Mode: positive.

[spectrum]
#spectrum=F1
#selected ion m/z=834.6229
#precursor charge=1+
- 59.061 5.0
- 60.082 4.4 "C3H10N+"
- 86.097 19.2 "C5H12N+"
- 91.932 4.4
- 125.000 10.2 "C2H6O4P+"
- 184.074 100.0 "C5H15NO4P+"
- 185.077 2.1
- 784.582 4.0
- 802.590 2.4
Result: Tentatively the lipid PC 37:1;O2 (C45H88NO10P, [M+H]+). Eluted at 8.7 min.

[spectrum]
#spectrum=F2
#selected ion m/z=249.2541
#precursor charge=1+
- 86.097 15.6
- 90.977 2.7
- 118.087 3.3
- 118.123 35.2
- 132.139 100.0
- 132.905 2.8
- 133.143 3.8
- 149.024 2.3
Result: Fragments with one fitting formula: 132.139 C7H18NO+, 118.123 C6H16NO+. Eluted at 8.4 min.

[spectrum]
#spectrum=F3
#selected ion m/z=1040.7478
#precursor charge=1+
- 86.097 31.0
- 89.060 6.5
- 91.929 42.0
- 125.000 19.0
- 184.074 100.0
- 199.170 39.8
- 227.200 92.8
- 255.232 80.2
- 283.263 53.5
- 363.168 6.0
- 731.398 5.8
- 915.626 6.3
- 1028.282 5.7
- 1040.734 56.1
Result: Fragments with one fitting formula: 89.060 C4H9O2+, 86.097 C5H12N+. Eluted at 8.4 min.

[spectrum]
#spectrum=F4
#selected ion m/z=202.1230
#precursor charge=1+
- 102.092 0.9
- 145.088 0.9
- 173.084 1.3
- 174.092 36.0 "C11H12NO+ (loss of C2H4)"
- 175.095 3.3
- 202.123 100.0 "C13H16NO+ (precursor)"
Result: Tentatively 6-ethoxy-2,4-dimethylquinoline, CCOc1ccc2nc(C)cc(C)c2c1 (C13H15NO, [M+H]+). Eluted at 8.7 min.
Candidates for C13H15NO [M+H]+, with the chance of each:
- 6-ethoxy-2,4-dimethylquinoline, CCOc1ccc2nc(C)cc(C)c2c1 66%
- other 34%

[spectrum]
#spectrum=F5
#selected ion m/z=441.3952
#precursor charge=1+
- 57.071 18.7 "C4H9+"
- 59.061 100.0
- 71.086 23.9 "C5H11+"
- 83.050 2.6
- 85.102 12.1 "C6H13+"
- 87.045 3.4
- 88.113 6.7
- 91.928 6.5
- 91.934 7.0
- 101.060 21.3 "C5H9O2+"
- 102.128 2.6
- 111.045 25.6 "C6H7O2+"
- 129.055 23.5 "C6H9O3+"
- 147.065 18.6 "C6H11O4+"
Result: C27H53O4+; most likely C27H52O4 as [M+H]+. No structure assigned. Eluted at 8.4 min.
Candidates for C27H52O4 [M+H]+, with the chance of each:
- CCCCCCCCCCCCCOC(=O)CCCCC(=O)OCCCCCCCC (in silico) 14%
- other 86%

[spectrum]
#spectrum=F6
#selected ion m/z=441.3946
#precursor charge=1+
- 57.071 35.7 "C4H9+"
- 59.061 100.0
- 71.086 45.6 "C5H11+"
- 85.102 22.8 "C6H13+"
- 87.045 5.7 "C4H7O2+"
- 88.113 12.4
- 91.930 4.9
- 101.060 44.3 "C5H9O2+"
- 111.044 28.9 "C6H7O2+"
- 129.055 32.3 "C6H9O3+"
- 147.065 29.6 "C6H11O4+"
- 241.179 4.1
- 288.760 4.2
- 396.667 3.6
Result: C27H53O4+; most likely C27H52O4 as [M+H]+. No structure assigned. Eluted at 8.2 min.
Candidates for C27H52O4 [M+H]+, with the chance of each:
- CCCCCCCCCCCCCOC(=O)CCCCC(=O)OCCCCCCCC (in silico) 14%
- other 86%

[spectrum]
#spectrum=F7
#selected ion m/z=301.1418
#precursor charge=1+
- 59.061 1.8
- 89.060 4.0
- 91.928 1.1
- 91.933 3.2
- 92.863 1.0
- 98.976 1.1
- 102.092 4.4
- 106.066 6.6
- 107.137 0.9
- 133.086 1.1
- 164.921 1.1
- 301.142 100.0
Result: Fragments with one fitting formula: 106.066 C7H8N+, 89.060 C4H9O2+, 59.061 C2H7N2+. Eluted at 8.2 min.

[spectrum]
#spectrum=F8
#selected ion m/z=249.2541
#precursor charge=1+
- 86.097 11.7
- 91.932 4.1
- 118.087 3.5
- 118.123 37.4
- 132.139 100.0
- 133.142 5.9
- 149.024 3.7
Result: Fragments with one fitting formula: 132.139 C7H18NO+, 118.123 C6H16NO+. Eluted at 8.2 min.

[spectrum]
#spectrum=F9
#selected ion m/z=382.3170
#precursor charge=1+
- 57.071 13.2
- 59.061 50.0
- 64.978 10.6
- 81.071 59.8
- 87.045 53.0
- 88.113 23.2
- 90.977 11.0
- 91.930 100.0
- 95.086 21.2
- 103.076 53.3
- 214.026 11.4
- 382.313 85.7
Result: Fragments with one fitting formula: 95.086 C7H11+, 88.113 C5H14N+, 87.045 C4H7O2+, 81.071 C6H9+, 59.061 C2H7N2+, 57.071 C4H9+. Eluted at 8.3 min.

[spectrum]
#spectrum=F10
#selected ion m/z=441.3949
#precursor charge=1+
- 57.071 23.7 "C4H9+"
- 59.061 100.0
- 71.086 41.6 "C5H11+"
- 83.050 5.6 "C5H7O+"
- 85.102 28.4 "C6H13+"
- 88.113 14.0
- 91.928 10.7
- 91.934 11.2
- 101.060 39.9 "C5H9O2+"
- 102.128 4.9
- 111.045 37.5 "C6H7O2+"
- 129.055 35.6 "C6H9O3+"
- 147.065 32.7 "C6H11O4+"
- 311.257 5.5
Result: C27H53O4+; most likely C27H52O4 as [M+H]+. No structure assigned. Eluted at 8.8 min.
Candidates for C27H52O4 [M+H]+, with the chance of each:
- CCCCCCCCCCCCCOC(=O)CCCCC(=O)OCCCCCCCC (in silico) 14%
- other 86%

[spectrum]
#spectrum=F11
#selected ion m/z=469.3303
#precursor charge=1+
- 57.071 11.0 "C4H9+"
- 59.061 14.0
- 62.061 3.8
- 71.086 11.8 "C5H11+"
- 85.102 12.6 "C6H13+"
- 88.113 3.6
- 102.092 7.9
- 111.045 7.7 "C6H7O2+"
- 129.055 7.8 "C6H9O3+"
- 147.066 6.5 "C6H11O4+"
- 311.294 10.7 "C20H39O2+ (loss of C8H7NaO2)"
- 368.353 12.9
- 369.356 3.4
- 469.330 100.0 "C28H46NaO4+ (precursor)"
Result: Tentative composition C28H46NaO4+. Another ion of the same compound would help confirm this. Eluted at 8.4 min.

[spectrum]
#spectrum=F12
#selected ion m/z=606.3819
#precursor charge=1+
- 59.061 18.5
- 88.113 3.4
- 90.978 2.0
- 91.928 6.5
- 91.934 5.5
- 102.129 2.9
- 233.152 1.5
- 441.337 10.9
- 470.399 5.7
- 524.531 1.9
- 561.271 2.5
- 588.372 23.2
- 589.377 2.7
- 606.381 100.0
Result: Mass differences fit H2O to 588.372. Fragments with one fitting formula: 102.129 C6H16N+, 88.113 C5H14N+, 59.061 C2H7N2+. Eluted at 8.5 min.

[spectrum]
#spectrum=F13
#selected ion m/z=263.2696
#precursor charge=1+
- 84.960 2.1
- 86.097 12.2 "C5H12N+ (loss of C9H23NO2)"
- 91.931 3.5
- 132.139 100.0 "C7H18NO+ (loss of C7H17NO)"
- 133.142 4.2
- 219.175 18.2
Result: Tentative composition C14H35N2O2+. Eluted at 8.3 min.

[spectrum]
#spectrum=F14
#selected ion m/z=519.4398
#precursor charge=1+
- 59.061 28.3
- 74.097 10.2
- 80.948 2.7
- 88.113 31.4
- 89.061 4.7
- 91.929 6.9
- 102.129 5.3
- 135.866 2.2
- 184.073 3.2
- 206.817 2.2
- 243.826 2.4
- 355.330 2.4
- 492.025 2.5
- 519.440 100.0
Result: Ion formula C31H60NaO4+; adduct and structure open. Another ion of the same compound would help confirm this. Eluted at 8.3 min.

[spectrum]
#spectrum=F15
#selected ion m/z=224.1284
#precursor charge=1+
- 58.066 12.5 "C3H8N+ (loss of C9H10O3)"
- 60.082 11.6 "C3H10N+ (loss of C9H8O3)"
- 79.055 13.7 "C6H7+ (loss of C6H11NO3)"
- 88.113 12.5 "C5H14N+ (loss of C7H4O3)"
- 93.071 46.6 "C7H9+ (loss of C5H9NO3)"
- 102.128 62.9
- 119.020 14.6
- 121.065 27.4 "C8H9O+ (loss of C4H9NO2)"
- 142.035 22.7
- 149.023 9.2
- 160.045 11.5
- 165.055 47.7 "C9H9O3+ (loss of C3H9N)"
- 183.091 12.1 "C9H13NO3+•"
- 224.128 100.0 "C12H18NO3+ (precursor)"
Result: Ion formula C12H18NO3+; adduct and structure open. Eluted at 8.4 min.

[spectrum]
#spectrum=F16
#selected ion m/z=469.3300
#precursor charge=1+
- 57.071 3.9 "C4H9+"
- 59.061 7.3
- 71.086 12.0 "C5H11+"
- 85.102 8.6 "C6H13+"
- 88.113 4.0
- 89.060 2.6
- 91.931 8.7
- 101.060 6.6 "C5H9O2+"
- 111.045 3.9 "C6H7O2+"
- 129.055 6.3 "C6H9O3+"
- 202.084 2.5
- 329.172 3.0 "C18H26NaO4+ (loss of C10H20)"
- 453.362 6.6
- 469.329 100.0 "C28H46NaO4+ (precursor)"
Result: Tentative composition C28H46NaO4+. Another ion of the same compound would help confirm this. Eluted at 8.3 min.

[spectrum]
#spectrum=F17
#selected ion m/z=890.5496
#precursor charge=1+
- 86.097 22.2 "C5H12N+"
- 91.933 3.5
- 125.000 8.5
- 184.074 100.0
- 671.517 3.8
- 890.553 12.1 "C47H82NNaO11P+ (precursor)"
Result: Tentative composition C47H82NNaO11P+. Another ion of the same compound would help confirm this. Eluted at 8.5 min.

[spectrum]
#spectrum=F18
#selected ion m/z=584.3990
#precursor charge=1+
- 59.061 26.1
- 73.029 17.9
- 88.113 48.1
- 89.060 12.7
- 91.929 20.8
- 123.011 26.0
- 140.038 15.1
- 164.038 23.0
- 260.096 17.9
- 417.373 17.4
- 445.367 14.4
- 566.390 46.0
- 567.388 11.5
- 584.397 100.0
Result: Mass differences fit H2O to 566.390. Fragments with one fitting formula: 89.060 C4H9O2+, 88.113 C5H14N+, 73.029 C3H5O2+, 59.061 C2H7N2+. Eluted at 8.7 min.

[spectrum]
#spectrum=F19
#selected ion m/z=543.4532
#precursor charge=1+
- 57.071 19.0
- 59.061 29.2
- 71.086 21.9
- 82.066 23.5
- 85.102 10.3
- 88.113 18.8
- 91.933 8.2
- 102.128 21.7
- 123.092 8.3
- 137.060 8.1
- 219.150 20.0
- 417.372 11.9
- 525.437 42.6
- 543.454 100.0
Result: Fragments with one fitting formula: 123.092 C7H11N2+, 102.128 C6H16N+, 88.113 C5H14N+, 85.102 C6H13+, 82.066 C5H8N+, 71.086 C5H11+, 59.061 C2H7N2+, 57.071 C4H9+. Eluted at 8.3 min.

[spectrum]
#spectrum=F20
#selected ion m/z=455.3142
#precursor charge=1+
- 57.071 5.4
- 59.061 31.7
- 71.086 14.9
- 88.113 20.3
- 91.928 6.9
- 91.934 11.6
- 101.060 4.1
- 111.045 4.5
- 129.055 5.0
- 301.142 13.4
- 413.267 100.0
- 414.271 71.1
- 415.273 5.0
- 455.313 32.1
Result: Tentative composition C27H44NaO4+. Eluted at 8.6 min.

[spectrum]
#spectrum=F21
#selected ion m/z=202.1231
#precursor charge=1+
- 102.092 0.8
- 145.089 0.9
- 173.084 1.3
- 174.092 36.0 "C11H12NO+ (loss of C2H4)"
- 175.095 3.0
- 202.123 100.0 "C13H16NO+ (precursor)"
Result: Tentatively 6-ethoxy-2,4-dimethylquinoline, CCOc1ccc2nc(C)cc(C)c2c1 (C13H15NO, [M+H]+). Eluted at 8.3 min.
Candidates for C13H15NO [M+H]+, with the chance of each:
- 6-ethoxy-2,4-dimethylquinoline, CCOc1ccc2nc(C)cc(C)c2c1 67%
- other 33%

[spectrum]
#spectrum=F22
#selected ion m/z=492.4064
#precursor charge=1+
- 59.061 37.0
- 60.082 5.8 "C3H10N+"
- 88.113 11.8 "C5H14N+"
- 102.128 100.0 "C6H16N+"
- 103.132 2.2
- 270.244 4.8 "C16H32NO2+"
Result: Tentative composition C30H54NO4+. Eluted at 8.3 min.

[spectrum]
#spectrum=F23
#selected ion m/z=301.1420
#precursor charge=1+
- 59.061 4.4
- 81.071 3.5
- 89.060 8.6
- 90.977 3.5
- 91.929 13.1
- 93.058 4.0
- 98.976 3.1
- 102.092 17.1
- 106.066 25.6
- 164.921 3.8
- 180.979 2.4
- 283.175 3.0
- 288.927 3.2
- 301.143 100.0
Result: Fragments with one fitting formula: 106.066 C7H8N+, 89.060 C4H9O2+, 81.071 C6H9+, 59.061 C2H7N2+. Eluted at 8.5 min.

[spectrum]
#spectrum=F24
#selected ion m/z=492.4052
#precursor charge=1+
- 59.061 79.4
- 60.082 7.5 "C3H10N+"
- 71.086 3.1
- 85.102 5.8 "C6H13+"
- 88.113 13.6 "C5H14N+"
- 91.928 5.9
- 91.934 9.6
- 102.128 100.0 "C6H16N+"
- 103.132 2.4
- 492.403 2.4 "C30H54NO4+ (precursor)"
Result: Tentative composition C30H54NO4+. Eluted at 8.7 min.

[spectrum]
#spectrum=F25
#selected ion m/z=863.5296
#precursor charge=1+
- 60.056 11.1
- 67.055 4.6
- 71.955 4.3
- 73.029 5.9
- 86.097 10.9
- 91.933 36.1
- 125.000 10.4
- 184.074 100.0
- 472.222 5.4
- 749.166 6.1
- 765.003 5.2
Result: Fragments with one fitting formula: 86.097 C5H12N+, 73.029 C3H5O2+. Eluted at 8.6 min.

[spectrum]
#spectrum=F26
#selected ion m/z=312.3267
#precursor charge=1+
- 57.071 5.0 "C4H9+"
- 59.061 1.3
- 60.045 23.0 "C2H6NO+"
- 71.086 5.5 "C5H11+"
- 74.061 1.1 "C3H8NO+"
- 81.070 1.3 "C6H9+"
- 85.102 1.2 "C6H13+"
- 91.928 6.5
- 91.935 2.6
- 103.076 2.0
- 109.102 1.1 "C8H13+"
- 209.118 1.8
- 237.113 1.7
- 312.327 100.0 "C20H42NO+ (precursor)"
Result: Tentative composition C20H42NO+. A better scan would help confirm this. Eluted at 8.6 min.
Candidates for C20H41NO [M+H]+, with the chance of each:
- N-octadecylacetamide, CCCCCCCCCCCCCCCCCCNC(C)=O 7%
- 4-hexadecylmorpholine, CCCCCCCCCCCCCCCCN1CCOCC1 4%
- other 89%

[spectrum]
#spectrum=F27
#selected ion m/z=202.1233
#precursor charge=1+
- 102.092 1.2
- 145.089 1.0
- 173.084 1.4
- 174.092 38.1 "C11H12NO+ (loss of C2H4)"
- 175.095 3.2
- 202.123 100.0 "C13H16NO+ (precursor)"
Result: Tentatively 6-ethoxy-2,4-dimethylquinoline, CCOc1ccc2nc(C)cc(C)c2c1 (C13H15NO, [M+H]+). Eluted at 8.6 min.
Candidates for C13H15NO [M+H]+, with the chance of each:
- 6-ethoxy-2,4-dimethylquinoline, CCOc1ccc2nc(C)cc(C)c2c1 66%
- other 34%

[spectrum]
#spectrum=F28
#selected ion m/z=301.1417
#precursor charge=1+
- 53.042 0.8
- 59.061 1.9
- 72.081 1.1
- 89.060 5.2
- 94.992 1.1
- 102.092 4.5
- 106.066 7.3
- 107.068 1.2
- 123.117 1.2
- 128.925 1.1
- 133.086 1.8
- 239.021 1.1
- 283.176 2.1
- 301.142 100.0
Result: Fragments with one fitting formula: 106.066 C7H8N+, 89.060 C4H9O2+, 72.081 C4H10N+, 59.061 C2H7N2+. Eluted at 8.7 min.

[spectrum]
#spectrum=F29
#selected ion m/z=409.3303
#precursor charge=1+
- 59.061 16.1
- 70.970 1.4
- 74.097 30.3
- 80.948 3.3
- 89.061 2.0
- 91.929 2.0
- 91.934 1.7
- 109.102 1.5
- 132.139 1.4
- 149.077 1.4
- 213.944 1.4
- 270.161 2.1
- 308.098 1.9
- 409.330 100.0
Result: Fragments with one fitting formula: 109.102 C8H13+, 89.061 C4H9O2+, 74.097 C4H12N+, 59.061 C2H7N2+. Eluted at 8.5 min.

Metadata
Species: Homo sapiens
MS platform: Q-Exactive
Preparation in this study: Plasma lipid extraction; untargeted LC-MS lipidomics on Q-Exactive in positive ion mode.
Method: positive mode LC-MS, Q-Exactive
Material: plasma
Clinical group: normal control
Dataset: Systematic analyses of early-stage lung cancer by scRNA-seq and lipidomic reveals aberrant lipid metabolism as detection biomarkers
